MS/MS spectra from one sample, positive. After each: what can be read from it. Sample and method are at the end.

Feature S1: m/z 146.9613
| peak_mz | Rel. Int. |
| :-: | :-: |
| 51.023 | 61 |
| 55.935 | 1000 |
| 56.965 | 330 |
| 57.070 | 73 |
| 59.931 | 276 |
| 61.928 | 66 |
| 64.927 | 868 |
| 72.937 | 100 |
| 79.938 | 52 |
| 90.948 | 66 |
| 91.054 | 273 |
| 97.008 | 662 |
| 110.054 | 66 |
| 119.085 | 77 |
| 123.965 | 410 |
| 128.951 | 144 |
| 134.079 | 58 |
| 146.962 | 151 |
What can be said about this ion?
Reads as inorganic or metal-containing ion. Estimated probability 0.80. Observed at 0.8 min.

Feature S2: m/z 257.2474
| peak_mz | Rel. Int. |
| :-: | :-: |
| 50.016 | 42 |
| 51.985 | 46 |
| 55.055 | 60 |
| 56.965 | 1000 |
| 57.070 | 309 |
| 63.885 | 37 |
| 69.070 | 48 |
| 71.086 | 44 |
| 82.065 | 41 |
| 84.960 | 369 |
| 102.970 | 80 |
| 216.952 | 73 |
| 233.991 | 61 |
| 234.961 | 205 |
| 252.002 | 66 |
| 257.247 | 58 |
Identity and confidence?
Tentative composition C16H33O2+. Some main peaks are unassigned, so the spectrum may be mixed. Observed at 1.0 min.

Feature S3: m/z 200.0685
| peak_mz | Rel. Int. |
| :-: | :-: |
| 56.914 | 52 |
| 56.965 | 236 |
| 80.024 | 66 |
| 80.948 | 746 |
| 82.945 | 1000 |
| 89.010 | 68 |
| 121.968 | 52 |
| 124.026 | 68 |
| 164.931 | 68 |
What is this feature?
Ion formula C7H15KNO3+; adduct and structure open. This ion alone may not settle the call. Some main peaks are unassigned, so the spectrum may be mixed. Observed at 1.2 min.

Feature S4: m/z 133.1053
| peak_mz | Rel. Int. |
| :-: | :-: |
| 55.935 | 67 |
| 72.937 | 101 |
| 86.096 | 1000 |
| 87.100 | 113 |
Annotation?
[M+H]+ of C6H13NO2; a weak lead is Isoleucine, CCC(C)C(N)C(=O)O or something close to it. Class: Carboxylic acids and derivatives. What was isolated is the M+1 isotope of that ion. Estimated probability 0.58. Observed at 2.3 min.

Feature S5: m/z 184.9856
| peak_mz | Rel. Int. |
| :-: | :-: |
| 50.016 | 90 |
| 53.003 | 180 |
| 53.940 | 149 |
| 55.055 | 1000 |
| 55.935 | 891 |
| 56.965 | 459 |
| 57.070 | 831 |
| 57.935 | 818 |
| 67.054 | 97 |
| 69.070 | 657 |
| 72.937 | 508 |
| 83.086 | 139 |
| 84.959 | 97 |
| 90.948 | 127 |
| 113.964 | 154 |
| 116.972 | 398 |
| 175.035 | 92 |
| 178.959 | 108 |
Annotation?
Reads as inorganic or metal-containing ion. Estimated probability 0.80. Observed at 2.9 min.

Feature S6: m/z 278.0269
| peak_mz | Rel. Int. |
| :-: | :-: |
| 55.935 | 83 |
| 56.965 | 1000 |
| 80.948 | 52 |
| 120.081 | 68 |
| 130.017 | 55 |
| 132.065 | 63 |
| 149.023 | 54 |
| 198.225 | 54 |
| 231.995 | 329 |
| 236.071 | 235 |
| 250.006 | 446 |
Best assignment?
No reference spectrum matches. Formula: undetermined. Observed at 4.0 min.

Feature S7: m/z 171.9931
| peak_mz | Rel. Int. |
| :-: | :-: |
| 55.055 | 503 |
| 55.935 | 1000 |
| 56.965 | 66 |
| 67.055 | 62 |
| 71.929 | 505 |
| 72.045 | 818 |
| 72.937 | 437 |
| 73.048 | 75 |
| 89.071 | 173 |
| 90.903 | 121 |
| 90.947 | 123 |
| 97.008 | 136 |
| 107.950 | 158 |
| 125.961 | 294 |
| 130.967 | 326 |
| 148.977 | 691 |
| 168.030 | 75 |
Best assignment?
Reads as inorganic or metal-containing ion. Estimated probability 0.80. Observed at 5.2 min.

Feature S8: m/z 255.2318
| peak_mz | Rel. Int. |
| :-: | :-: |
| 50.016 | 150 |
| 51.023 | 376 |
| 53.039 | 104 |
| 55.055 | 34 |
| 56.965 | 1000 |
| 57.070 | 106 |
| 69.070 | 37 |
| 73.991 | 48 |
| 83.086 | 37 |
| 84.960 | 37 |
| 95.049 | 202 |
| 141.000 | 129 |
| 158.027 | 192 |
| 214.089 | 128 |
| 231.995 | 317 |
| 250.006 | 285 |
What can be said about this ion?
Tentative composition C16H31O2+. The call may need more than this one scan. Some main peaks are unassigned, so the spectrum may be mixed. Observed at 5.6 min.

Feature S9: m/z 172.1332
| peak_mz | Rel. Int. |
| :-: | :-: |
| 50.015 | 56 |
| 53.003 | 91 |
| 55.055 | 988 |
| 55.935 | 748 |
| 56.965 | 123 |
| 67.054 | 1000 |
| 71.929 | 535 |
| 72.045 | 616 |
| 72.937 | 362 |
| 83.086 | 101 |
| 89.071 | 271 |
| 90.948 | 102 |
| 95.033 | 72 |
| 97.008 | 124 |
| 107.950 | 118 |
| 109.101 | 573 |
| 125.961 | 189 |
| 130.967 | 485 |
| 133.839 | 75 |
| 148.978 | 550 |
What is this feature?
Ion formula C9H18NO2+; adduct and structure open. Some main peaks are unassigned, so the spectrum may be mixed. Observed at 6.1 min.

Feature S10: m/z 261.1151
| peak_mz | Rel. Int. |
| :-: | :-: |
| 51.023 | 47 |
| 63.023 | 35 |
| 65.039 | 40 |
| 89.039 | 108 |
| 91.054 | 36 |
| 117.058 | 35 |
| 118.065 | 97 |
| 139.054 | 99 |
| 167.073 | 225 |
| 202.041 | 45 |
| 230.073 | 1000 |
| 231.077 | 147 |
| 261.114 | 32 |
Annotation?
[M+H]+ of C15H17ClN2, probably 3-(4-chlorophenyl)-N-methyl-3-pyridin-2-ylpropan-1-amine, CNCCC(c1ccc(Cl)cc1)c1ccccn1. Estimated probability 0.71. Observed at 6.6 min.
Possible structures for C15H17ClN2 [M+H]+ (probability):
  0.71 3-(4-chlorophenyl)-N-methyl-3-pyridin-2-ylpropan-1-amine, CNCCC(c1ccc(Cl)cc1)c1ccccn1
  0.29 other
Peaks:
  51.023 C4H3+
  65.039 C5H5+ (C10H13ClN2 lost)
  89.039 C7H5+ (C8H13ClN2 lost)
  118.065 C8H8N+ (C7H10ClN lost)
  139.054 C11H7+ (C4H11ClN2 lost)
  167.073 C12H9N+•
  202.041 C12H9ClN+ (*C(c1ccc(Cl)cc1)c1ccccn1)
  230.073 C14H13ClN+ (CH5N lost)
  261.114 C15H18ClN2+ (precursor)

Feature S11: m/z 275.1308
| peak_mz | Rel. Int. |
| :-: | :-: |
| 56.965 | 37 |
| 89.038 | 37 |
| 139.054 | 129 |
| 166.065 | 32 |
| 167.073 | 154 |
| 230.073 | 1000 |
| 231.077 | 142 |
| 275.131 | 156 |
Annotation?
[M+H]+ of C16H19ClN2, probably chlorpheniramine, CN(C)CCC(c1ccc(Cl)cc1)c1ccccn1. Class: Pyridines and derivatives. Estimated probability 0.87. Observed at 6.9 min.
Possible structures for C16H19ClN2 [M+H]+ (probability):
  0.87 chlorpheniramine, CN(C)CCC(c1ccc(Cl)cc1)c1ccccn1
  0.13 other
Peaks:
  139.054 C11H7+ (C5H13ClN2 lost)
  167.073 C12H9N+•
  230.073 C14H13ClN+ (C2H7N lost)
  275.131 C16H20ClN2+ (precursor)

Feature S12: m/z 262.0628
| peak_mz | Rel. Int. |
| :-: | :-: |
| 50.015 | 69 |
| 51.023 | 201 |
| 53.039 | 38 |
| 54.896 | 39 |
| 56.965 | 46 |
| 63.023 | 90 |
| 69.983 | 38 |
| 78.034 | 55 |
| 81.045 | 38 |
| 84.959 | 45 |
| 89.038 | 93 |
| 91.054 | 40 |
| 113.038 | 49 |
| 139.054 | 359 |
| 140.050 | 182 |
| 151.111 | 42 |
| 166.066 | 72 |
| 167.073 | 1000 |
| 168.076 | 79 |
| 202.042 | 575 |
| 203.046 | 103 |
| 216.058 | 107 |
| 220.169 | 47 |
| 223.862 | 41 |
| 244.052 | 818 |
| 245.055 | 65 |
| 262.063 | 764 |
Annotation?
[M+H]+ of C14H12ClNO2, probably 3-(4-chlorophenyl)-3-pyridin-2-ylpropanoic acid, O=C(O)CC(c1ccc(Cl)cc1)c1ccccn1. Class: Phenylpropanoic acids. Estimated probability 0.74. Observed at 7.7 min.
Possible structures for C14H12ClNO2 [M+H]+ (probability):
  0.74 3-(4-chlorophenyl)-3-pyridin-2-ylpropanoic acid, O=C(O)CC(c1ccc(Cl)cc1)c1ccccn1
  0.26 other
Peaks:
  51.023 C4H3+
  63.023 C5H3+ (C9H10ClNO2 lost)
  78.034 C5H4N+ (*c1ccccn1)
  89.038 C7H5+ (C7H8ClNO2 lost)
  113.038 C9H5+ (C5H8ClNO2 lost)
  139.054 C11H7+ (C3H6ClNO2 lost)
  140.050 C10H6N+ (C4H7ClO2 lost)
  166.066 C12H8N+ (C2H5ClO2 lost)
  167.073 C12H9N+•
  202.042 C12H9ClN+ (*C(c1ccc(Cl)cc1)c1ccccn1)
  216.058 C13H11ClN+ (CH2O2 lost)
  244.052 C14H11ClNO+ (H2O lost)
  262.063 C14H13ClNO2+ (precursor)

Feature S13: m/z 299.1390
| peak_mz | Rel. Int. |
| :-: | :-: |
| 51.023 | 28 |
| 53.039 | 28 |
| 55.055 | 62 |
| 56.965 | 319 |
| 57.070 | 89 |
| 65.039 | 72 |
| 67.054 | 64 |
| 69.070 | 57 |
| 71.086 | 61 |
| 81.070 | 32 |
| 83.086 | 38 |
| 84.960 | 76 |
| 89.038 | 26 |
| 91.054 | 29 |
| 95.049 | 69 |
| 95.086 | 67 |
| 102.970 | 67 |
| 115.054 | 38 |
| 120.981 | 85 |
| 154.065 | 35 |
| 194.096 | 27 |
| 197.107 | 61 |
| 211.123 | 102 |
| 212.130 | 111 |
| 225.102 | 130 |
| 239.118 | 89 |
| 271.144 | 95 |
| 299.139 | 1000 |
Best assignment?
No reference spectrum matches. Formula: undetermined. Mass differences fit CO to 271.144, C2H4O2 to 239.118. Fragments with one fitting formula: 115.054 C9H7+, 95.086 C7H11+, 95.049 C6H7O+, 91.054 C7H7+, 89.038 C7H5+, 83.086 C6H11+, 81.070 C6H9+, 71.086 C5H11+, 69.070 C5H9+, 67.054 C5H7+, 65.039 C5H5+, 57.070 C4H9+, 55.055 C4H7+, 53.039 C4H5+, 51.023 C4H3+. Observed at 8.5 min.

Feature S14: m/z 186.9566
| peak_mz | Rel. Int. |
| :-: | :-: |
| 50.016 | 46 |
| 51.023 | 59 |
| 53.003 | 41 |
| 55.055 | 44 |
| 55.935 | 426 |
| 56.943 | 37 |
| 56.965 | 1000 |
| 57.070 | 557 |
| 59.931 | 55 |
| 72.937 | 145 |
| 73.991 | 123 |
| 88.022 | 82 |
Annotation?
Reads as inorganic or metal-containing ion. Estimated probability 0.80. Observed at 8.6 min.

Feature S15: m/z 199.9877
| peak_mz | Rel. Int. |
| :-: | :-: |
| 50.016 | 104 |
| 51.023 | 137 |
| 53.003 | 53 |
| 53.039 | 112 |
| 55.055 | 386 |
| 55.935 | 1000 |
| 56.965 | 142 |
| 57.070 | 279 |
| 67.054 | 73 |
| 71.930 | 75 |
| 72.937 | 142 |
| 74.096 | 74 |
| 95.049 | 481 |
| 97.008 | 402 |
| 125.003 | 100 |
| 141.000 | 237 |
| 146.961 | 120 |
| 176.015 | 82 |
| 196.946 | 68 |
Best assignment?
Probably not a sample metabolite as such: iron adduct ion, FeC5H8N2O3+. Estimated probability 0.50. Observed at 9.3 min.

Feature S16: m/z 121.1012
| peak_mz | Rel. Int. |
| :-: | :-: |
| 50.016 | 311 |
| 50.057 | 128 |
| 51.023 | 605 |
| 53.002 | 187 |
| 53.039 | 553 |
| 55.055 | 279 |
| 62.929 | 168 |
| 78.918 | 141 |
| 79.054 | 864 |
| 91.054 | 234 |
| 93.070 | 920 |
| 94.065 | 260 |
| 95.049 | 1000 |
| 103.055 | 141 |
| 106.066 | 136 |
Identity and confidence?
Ion formula C9H13+; adduct and structure open. Estimated probability 0.99. Observed at 10.0 min.
Possible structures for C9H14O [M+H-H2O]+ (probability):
  0.08 5-prop-1-en-2-ylcyclohex-2-en-1-ol, C=C(C)C1CC=CC(O)C1
  0.05 cyclonona-2,6-dien-1-ol, OC1C=CCCC=CCC1
  0.05 2,6-dimethylhept-5-en-3-yn-2-ol, CC(C)=CC#CC(C)(C)O
  0.05 2-methylocta-3,5,7-trien-2-ol, C=CC=CC=CC(C)(C)O
  0.05 nona-3,5,7-trien-2-ol, CC=CC=CC=CC(C)O
  0.72 other
Peaks:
  50.016 C4H2+•
  51.023 C4H3+ (C5H10 lost)
  53.039 C4H5+ (C5H8 lost)
  55.055 C4H7+ (C5H6 lost)
  79.054 C6H7+ (C3H6 lost)
  91.054 C7H7+ (C2H6 lost)
  93.070 C7H9+ (C2H4 lost)

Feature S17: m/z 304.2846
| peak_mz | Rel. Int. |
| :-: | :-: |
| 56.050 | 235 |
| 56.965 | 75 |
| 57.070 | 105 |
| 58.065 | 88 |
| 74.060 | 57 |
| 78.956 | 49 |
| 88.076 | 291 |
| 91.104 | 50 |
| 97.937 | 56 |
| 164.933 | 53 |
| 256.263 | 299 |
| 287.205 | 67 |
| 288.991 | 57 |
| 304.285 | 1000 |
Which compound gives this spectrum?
Tentative composition C17H38NO3+. Estimated probability 0.81. Observed at 11.8 min.
Peaks:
  56.050 C3H6N+
  57.070 C4H9+
  58.065 C3H8N+
  74.060 C3H8NO+
  88.076 C4H10NO+
  256.263 C16H34NO+ (CH4O2 lost)
  304.285 C17H38NO3+ (precursor)

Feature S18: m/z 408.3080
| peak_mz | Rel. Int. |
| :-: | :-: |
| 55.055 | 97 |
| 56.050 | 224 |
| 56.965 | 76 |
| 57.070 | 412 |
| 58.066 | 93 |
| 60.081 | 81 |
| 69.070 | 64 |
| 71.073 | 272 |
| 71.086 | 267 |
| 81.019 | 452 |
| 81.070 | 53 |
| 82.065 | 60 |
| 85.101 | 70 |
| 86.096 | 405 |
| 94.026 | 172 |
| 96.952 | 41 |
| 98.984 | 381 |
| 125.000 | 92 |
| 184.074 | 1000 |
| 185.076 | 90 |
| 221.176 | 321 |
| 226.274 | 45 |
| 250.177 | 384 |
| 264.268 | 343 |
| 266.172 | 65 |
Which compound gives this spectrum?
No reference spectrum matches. Formula: undetermined. Fragments with one fitting formula: 86.096 C5H12N+, 85.101 C6H13+, 82.065 C5H8N+, 81.070 C6H9+, 71.086 C5H11+, 69.070 C5H9+, 60.081 C3H10N+, 58.066 C3H8N+, 57.070 C4H9+, 56.050 C3H6N+, 55.055 C4H7+. Observed at 12.2 min.

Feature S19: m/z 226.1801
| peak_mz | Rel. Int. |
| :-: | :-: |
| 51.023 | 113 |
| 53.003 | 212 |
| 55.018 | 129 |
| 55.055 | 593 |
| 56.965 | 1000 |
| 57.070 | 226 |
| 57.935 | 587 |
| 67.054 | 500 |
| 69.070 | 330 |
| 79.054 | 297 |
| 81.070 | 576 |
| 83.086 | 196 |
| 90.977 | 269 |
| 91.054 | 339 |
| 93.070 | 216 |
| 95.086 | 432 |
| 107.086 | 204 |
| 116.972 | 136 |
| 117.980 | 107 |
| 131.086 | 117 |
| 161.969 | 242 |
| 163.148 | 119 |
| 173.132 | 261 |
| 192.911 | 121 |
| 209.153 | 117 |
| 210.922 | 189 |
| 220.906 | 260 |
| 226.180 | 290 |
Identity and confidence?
Ion formula C13H24NO2+; adduct and structure open. Estimated probability 0.90. Observed at 12.3 min.
Peaks:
  51.023 C4H3+ (C9H21NO2 lost)
  53.003 C3HO+ (C10H23NO lost)
  55.018 C3H3O+ (C10H21NO lost)
  55.055 C4H7+ (C9H17NO2 lost)
  57.070 C4H9+ (C9H15NO2 lost)
  67.054 C5H7+ (C8H17NO2 lost)
  69.070 C5H9+ (C8H15NO2 lost)
  79.054 C6H7+ (C7H17NO2 lost)
  81.070 C6H9+ (C7H15NO2 lost)
  83.086 C6H11+ (C7H13NO2 lost)
  91.054 C7H7+ (C6H17NO2 lost)
  93.070 C7H9+ (C6H15NO2 lost)
  95.086 C7H11+ (C6H13NO2 lost)
  107.086 C8H11+ (C5H13NO2 lost)
  131.086 C10H11+ (C3H13NO2 lost)
  163.148 C12H19+ (CH5NO2 lost)
  173.132 C13H17+ (2 H2O + NH3 lost)
  209.153 C13H21O2+ (NH3 lost)
  226.180 C13H24NO2+ (precursor)

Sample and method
Source: Homo sapiens
Mass spectrometer: Q Exactive
Material: plasma
Clinical group: first episode psychosis
Data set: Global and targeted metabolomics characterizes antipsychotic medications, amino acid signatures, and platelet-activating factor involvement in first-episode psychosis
